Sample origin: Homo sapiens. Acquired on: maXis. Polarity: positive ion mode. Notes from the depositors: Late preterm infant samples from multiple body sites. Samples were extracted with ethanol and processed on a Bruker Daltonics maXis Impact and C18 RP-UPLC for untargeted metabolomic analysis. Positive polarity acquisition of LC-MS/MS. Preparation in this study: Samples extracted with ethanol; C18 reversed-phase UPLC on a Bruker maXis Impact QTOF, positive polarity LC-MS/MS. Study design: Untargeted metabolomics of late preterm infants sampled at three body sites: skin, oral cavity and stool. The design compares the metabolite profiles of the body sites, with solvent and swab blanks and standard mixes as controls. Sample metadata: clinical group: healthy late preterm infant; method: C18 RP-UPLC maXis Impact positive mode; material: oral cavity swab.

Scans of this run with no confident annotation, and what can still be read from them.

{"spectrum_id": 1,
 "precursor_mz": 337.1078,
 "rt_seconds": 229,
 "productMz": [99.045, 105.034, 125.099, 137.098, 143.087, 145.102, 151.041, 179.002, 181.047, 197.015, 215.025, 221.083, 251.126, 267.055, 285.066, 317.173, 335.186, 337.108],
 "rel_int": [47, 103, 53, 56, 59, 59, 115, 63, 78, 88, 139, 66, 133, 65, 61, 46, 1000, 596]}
Ion formula probably C18H18NaO5+. A better scan would help confirm this.

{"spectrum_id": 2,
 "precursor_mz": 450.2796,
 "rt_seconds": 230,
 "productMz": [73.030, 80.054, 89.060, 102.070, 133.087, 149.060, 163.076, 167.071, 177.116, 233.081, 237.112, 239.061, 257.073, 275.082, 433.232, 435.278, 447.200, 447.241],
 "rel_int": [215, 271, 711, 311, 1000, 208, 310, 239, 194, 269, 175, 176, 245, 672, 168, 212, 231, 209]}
Low-mass fragments fit 89.060 C4H9O2+, 73.030 C3H5O2+. Possible markers: 89.060 (polyethylene glycol unit).

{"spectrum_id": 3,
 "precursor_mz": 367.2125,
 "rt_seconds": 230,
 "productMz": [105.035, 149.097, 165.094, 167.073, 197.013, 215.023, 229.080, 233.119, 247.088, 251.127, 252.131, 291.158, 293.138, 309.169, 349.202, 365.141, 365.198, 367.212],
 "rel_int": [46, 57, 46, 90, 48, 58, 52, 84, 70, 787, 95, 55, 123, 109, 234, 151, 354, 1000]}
Neutral losses: H2O to 349.202. Peaks explained: 349.202 C20H29O5+, 293.138 C16H21O5+, 251.127 C14H19O4+. Ion formula probably C20H31O6+.

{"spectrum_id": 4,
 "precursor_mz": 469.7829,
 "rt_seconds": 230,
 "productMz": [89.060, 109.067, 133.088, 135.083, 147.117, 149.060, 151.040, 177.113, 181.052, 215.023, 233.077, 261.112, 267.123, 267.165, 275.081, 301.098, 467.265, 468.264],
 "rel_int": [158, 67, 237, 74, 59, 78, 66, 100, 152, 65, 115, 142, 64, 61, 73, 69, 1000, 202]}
Low-mass fragments fit 109.067 C7H9O+, 89.060 C4H9O2+. Possible markers: 89.060 (polyethylene glycol unit).

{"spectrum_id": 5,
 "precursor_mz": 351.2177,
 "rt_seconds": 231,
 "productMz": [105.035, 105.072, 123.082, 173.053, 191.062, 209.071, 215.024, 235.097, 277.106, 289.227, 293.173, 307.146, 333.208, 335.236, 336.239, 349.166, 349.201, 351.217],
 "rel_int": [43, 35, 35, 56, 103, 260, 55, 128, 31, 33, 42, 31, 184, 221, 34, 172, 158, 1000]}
Neutral losses: H2O to 333.208. Peaks explained: 333.208 C20H29O4+, 235.097 C13H15O4+, 105.035 C7H5O+. Ion formula probably C20H31O5+.

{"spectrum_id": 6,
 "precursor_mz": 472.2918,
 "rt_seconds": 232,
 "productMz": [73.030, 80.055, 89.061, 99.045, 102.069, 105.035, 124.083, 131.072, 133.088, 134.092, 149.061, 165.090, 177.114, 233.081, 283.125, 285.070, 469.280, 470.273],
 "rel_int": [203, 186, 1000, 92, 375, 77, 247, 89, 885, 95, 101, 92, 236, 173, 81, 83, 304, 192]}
Fragments: 133.088 C6H13O3+, 89.061 C4H9O2+. Ion formula probably C24H42NO8+.

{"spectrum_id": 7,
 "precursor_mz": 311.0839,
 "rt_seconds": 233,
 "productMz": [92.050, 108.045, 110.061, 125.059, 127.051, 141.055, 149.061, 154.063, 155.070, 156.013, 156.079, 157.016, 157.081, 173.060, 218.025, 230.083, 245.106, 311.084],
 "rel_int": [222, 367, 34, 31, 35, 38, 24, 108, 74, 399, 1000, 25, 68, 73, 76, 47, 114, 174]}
[M+H]+ of C12H14N4O4S; best candidate, uncertain: Sulfadimethoxine, COc1cc(NS(=O)(=O)c2ccc(N)cc2)nc(OC)n1. A better scan would help confirm this.
Structure candidates for C12H14N4O4S [M+H]+, most likely first: Sulfadimethoxine, COc1cc(NS(=O)(=O)c2ccc(N)cc2)nc(OC)n1 62% | sulphamoprine, COc1cc(OC)nc(NS(=O)(=O)c2ccc(N)cc2)n1 7% | Sulfadoxine, COc1ncnc(NS(=O)(=O)c2ccc(N)cc2)c1OC 4% | none of these 27%

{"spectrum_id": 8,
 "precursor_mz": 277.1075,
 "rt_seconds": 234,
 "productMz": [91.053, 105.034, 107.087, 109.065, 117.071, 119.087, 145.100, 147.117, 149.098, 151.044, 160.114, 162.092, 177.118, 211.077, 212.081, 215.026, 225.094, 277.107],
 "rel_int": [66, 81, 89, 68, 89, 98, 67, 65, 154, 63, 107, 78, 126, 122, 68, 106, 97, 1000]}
Main product ions: 211.077 C14H11O2+, 149.098 C10H13O+. Ion formula probably C15H17O5+.

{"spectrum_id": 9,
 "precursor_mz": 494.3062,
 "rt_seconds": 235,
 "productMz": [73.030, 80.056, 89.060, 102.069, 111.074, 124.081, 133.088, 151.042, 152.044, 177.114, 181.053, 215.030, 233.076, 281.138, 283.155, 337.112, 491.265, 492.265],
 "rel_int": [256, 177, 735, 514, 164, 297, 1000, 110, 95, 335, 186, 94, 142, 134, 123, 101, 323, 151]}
Low-mass fragments fit 89.060 C4H9O2+, 73.030 C3H5O2+. Possible markers: 89.060 (polyethylene glycol unit).

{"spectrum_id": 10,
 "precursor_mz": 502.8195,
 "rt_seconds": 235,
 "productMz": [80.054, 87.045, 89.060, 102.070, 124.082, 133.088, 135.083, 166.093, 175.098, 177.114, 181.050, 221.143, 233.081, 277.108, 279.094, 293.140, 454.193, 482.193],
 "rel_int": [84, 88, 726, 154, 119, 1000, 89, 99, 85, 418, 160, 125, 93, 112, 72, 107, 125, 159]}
Low-mass fragments fit 89.060 C4H9O2+, 87.045 C4H7O2+. Possible markers: 89.060 (polyethylene glycol unit).

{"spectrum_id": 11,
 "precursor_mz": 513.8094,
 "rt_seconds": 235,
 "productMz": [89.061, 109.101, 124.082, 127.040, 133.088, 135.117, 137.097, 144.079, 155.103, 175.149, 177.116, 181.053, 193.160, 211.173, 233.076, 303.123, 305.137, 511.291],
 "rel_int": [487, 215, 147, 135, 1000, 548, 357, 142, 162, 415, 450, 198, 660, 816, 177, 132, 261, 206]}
Low-mass fragments fit 89.061 C4H9O2+. Possible markers: 89.061 (polyethylene glycol unit).

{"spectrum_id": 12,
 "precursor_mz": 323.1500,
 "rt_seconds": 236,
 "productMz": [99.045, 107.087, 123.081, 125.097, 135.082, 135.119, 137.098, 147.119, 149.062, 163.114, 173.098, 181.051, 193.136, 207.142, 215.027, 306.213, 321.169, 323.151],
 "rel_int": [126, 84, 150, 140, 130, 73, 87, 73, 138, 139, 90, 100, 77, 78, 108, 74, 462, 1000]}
Neutral losses: C6H8O6 to 147.119. Low-mass fragments fit 135.119 C10H15+, 107.087 C8H11+.

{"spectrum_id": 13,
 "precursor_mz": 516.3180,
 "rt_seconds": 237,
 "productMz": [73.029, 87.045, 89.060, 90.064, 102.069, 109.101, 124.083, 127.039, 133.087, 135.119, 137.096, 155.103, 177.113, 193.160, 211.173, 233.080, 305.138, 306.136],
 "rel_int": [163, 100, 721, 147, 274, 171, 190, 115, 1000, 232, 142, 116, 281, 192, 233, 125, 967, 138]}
Ion formula probably C26H46NO9+. A better scan would help confirm this.

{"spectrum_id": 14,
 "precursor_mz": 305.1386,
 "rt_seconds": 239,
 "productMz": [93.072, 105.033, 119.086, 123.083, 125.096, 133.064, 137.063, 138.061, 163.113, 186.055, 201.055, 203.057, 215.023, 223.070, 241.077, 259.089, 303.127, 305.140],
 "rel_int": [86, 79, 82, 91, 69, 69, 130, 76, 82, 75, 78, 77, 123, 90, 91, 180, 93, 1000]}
Ion formula probably C15H22NaO5+. A better scan would help confirm this.

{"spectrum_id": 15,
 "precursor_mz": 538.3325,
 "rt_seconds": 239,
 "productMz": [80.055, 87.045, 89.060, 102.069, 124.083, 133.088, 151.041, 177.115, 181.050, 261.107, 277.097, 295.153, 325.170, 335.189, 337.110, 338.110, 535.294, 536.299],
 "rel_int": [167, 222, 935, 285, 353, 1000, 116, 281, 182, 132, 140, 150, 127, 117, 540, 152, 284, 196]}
Low-mass fragments fit 89.060 C4H9O2+, 87.045 C4H7O2+. Possible markers: 89.060 (polyethylene glycol unit).

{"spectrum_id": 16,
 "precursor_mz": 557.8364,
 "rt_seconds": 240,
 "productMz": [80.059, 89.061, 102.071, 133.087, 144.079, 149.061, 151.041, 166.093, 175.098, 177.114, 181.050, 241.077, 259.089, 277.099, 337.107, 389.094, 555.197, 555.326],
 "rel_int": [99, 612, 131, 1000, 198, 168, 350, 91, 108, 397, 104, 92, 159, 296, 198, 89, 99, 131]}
Low-mass fragments fit 89.061 C4H9O2+. Possible markers: 89.061 (polyethylene glycol unit).

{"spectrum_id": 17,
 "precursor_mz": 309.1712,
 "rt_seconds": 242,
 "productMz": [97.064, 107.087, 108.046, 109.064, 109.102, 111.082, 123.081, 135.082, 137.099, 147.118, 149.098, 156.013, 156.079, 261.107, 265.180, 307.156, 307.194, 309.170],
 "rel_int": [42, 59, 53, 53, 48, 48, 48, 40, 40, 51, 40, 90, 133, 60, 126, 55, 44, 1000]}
Neutral losses: C6H10O5 to 147.118. Ion formula probably C17H25O5+. A better scan would help confirm this.

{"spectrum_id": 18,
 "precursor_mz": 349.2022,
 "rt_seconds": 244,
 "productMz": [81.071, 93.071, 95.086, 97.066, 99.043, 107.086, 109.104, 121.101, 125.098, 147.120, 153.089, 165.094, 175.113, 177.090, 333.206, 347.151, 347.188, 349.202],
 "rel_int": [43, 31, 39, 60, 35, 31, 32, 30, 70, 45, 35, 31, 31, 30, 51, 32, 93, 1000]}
Fragment formulas: 125.098 C8H13O+, 97.066 C6H9O+, 81.071 C6H9+. Ion formula probably C20H29O5+.

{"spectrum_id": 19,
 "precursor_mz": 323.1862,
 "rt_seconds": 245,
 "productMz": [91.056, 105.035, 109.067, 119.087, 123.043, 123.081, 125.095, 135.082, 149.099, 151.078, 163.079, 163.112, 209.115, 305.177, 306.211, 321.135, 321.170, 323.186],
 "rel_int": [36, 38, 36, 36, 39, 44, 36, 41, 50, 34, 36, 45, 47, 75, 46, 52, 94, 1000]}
Neutral losses: H2O to 305.177. Ion C18H27O5+, likely [M+H]+ of C18H26O5; structure open. A better scan would help confirm this.

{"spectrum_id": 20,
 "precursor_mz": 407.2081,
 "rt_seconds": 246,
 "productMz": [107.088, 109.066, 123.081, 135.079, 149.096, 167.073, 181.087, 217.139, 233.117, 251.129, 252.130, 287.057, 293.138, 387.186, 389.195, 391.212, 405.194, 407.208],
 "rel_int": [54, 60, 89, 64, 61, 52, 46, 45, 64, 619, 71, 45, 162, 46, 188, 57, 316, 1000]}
Peaks explained: 389.195 C22H29O6+, 293.138 C16H21O5+, 251.129 C14H19O4+, 123.081 C8H11O+. Ion formula probably C22H31O7+.
Structure candidates for C22H30O7 [M+H]+, most likely first: COC1=CC(C)C2CC3OC(=O)CC4C(C)(O)C5OCOC5C(C2(C)C1=O)C34C 7% | CC12CCC(=O)C=C1CCC1C3CC(O)C(O)(C(=O)COC=O)C3(C)CCC12O 3% | none of these 90%

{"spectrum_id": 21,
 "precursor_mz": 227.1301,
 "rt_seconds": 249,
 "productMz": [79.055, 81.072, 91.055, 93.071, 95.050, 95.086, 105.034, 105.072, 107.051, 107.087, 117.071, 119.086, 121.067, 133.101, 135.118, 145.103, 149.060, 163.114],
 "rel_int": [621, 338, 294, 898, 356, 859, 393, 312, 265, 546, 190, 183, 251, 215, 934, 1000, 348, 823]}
Neutral losses: CH2O2 + H2O to 163.114, C6H10O4 to 81.072. Ion C12H19O4+, likely [M+H]+ of C12H18O4; structure open. A better scan would help confirm this.

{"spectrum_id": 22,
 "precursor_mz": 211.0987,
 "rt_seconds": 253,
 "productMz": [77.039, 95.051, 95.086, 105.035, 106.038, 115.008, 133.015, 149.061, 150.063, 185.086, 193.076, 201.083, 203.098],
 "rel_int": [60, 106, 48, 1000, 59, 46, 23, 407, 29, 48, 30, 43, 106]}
Main product ions: 149.061 C9H9O2+, 105.035 C7H5O+, 95.086 C7H11+, 95.051 C6H7O+, 77.039 C6H5+. [M+H]+ of C11H14O4, probably 2-(2-Hydroxyethoxy)ethyl benzoate, O=C(OCCOCCO)c1ccccc1. Class: Benzene and substituted derivatives.
Structure candidates for C11H14O4 [M+H]+, most likely first: 2-(2-Hydroxyethoxy)ethyl benzoate, O=C(OCCOCCO)c1ccccc1 72% | none of these 28%

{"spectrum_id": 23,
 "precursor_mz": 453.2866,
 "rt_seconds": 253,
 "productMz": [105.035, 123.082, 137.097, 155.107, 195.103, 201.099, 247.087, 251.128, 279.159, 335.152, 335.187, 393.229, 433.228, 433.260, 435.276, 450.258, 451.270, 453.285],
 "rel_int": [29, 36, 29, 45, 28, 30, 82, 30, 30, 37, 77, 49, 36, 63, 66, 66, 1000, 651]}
Formula candidates: C26H37N4O3+, score 0.15.

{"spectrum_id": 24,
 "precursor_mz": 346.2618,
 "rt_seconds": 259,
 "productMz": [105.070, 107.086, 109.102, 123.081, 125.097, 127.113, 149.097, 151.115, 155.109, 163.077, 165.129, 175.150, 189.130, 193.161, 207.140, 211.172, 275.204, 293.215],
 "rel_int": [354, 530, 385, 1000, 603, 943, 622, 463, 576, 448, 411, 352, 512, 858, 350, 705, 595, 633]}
Ion C18H36NO5+, likely [M+NH4]+ of C18H32O5; structure open. A better scan would help confirm this.

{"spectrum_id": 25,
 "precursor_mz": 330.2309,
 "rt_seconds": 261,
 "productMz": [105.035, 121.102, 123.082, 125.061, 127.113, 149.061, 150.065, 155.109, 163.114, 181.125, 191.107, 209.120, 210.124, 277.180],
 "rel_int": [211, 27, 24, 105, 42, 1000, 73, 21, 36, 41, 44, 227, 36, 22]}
Ion C17H32NO5+, likely [M+NH4]+ of C17H28O5; structure open. A better scan would help confirm this.
